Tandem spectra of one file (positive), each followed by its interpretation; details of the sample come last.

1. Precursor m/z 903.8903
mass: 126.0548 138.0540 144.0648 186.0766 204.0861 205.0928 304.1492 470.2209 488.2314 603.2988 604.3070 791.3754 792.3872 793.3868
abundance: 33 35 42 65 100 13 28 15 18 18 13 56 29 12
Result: By mass alone: 144.0648 C6H10NO3+, 126.0548 C6H8NO2+. Observed at 2.3 min.

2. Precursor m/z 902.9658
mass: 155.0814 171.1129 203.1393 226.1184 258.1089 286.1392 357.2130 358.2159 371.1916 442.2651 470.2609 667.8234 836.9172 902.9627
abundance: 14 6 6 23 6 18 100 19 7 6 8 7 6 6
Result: By mass alone: 171.1129 C8H15N2O2+, 155.0814 C7H11N2O2+. Observed at 3.9 min.

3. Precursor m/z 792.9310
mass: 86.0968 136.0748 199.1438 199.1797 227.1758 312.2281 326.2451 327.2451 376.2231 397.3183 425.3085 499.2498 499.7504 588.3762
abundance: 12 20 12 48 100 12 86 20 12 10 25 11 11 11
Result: By mass alone: 86.0968 C5H12N+. Observed at 4.3 min.

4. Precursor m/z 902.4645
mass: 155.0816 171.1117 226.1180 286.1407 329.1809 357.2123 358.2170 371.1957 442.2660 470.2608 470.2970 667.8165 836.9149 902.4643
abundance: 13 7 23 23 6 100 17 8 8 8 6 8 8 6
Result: By mass alone: 155.0816 C7H11N2O2+. Observed at 3.9 min.

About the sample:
Organism: Mus musculus
Instrument: impact
Sample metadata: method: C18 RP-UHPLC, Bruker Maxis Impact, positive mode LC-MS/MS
Keywords: GNPS, Metabolomics, mus musculus
MassIVE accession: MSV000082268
